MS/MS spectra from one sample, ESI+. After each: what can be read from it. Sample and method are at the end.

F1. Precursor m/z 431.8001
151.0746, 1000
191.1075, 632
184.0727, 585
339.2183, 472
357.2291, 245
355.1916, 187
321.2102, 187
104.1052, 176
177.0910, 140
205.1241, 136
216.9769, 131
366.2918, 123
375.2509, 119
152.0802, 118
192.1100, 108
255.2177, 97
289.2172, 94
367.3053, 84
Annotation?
Formula: undetermined. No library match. Retention time: 514 s.

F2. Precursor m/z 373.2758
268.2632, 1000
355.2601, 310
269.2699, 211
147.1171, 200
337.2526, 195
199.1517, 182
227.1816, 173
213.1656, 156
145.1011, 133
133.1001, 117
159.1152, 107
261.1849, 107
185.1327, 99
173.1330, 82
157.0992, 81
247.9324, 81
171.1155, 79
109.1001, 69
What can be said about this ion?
The ion is C24H37O3+. Retention time: 341 s.

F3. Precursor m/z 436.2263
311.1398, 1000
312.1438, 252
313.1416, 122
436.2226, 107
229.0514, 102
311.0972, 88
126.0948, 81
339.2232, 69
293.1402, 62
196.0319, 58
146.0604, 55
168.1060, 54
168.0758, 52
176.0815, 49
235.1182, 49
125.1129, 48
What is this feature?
Ion formula probably C25H30N3O4+. Retention time: 152 s.

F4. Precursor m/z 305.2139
149.0951, 1000 C10H13O+ (loss of C9H16O2)
150.1002, 135
95.0846, 105 C7H11+
121.1007, 62 C9H13+ (loss of C10H16O3)
133.0744, 40
123.1143, 39
107.0861, 34
93.0689, 34
Best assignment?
Likely formula C19H28O3 ([M+H]+, ion C19H29O3+). Retention time: 484 s.

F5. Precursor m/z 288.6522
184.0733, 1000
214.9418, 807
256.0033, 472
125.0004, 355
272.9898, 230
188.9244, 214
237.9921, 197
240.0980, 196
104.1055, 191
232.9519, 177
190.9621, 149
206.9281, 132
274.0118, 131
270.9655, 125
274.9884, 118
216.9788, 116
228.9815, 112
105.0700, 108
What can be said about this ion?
Formula: undetermined. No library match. Retention time: 399 s.

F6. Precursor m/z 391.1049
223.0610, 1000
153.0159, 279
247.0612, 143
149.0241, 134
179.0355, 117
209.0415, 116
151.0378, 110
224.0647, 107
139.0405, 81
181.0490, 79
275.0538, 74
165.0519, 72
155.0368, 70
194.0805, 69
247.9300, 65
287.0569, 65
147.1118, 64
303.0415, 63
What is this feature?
The ion is C19H19O9+. This scan alone may not settle the call. Retention time: 41 s.

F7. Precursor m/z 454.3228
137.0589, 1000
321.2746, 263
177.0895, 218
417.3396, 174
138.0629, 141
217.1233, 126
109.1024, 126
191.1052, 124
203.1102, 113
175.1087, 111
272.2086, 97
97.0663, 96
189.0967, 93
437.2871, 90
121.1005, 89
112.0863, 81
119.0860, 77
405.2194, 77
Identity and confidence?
Fragments with one fitting formula: 121.1005 C9H13+, 112.0863 C5H10N3+. Formula: undetermined. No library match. Retention time: 525 s.

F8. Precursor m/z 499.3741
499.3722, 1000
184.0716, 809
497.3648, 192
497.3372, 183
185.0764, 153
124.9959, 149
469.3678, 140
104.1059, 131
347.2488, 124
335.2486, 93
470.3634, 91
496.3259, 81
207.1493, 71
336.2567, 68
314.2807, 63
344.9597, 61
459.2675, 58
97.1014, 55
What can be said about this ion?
Fragments with one fitting formula: 104.1059 C5H14NO+, 97.1014 C7H13+. Formula: undetermined. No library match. Retention time: 454 s.

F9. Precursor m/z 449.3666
151.0743, 1000 C9H11O2+
191.1062, 471 C12H15O2+
205.1230, 143
152.0803, 110
177.0911, 86 C11H13O2+
192.1080, 54
150.0664, 54
165.0945, 48
123.0807, 39
149.0949, 38
412.3380, 37
430.3470, 32
Best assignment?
Ion formula probably C28H49O4+. Another ion of the same compound would help confirm this. Retention time: 519 s.

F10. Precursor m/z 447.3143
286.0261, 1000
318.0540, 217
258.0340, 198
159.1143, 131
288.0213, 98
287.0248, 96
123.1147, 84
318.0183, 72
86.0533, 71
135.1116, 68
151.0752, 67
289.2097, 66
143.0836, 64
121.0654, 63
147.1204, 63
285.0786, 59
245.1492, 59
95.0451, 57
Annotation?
Ion formula probably C27H43O5+. May be an in-source fragment. Much of the strong signal is not assigned to this ion. Retention time: 260 s.

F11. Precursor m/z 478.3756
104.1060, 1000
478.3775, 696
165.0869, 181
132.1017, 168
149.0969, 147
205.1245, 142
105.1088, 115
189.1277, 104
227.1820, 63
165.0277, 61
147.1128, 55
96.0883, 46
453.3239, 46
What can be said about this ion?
Fragments with one fitting formula: 132.1017 C6H14NO2+, 104.1060 C5H14NO+. Ranked ion formulas (unconfirmed): C29H52NO2S+ 0.14. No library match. Retention time: 375 s.

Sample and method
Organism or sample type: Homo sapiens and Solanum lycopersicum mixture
Mass spectrometer: maXis
Study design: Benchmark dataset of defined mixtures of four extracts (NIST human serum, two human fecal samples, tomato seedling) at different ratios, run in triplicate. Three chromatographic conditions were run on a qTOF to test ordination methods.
Run details: extract: 70/30 methanol/water, SPE Oasis HLB; material: mixture of human serum (NIST SRM 1950), human fecal extracts and tomato seedling extract; serum percent: 50
Project: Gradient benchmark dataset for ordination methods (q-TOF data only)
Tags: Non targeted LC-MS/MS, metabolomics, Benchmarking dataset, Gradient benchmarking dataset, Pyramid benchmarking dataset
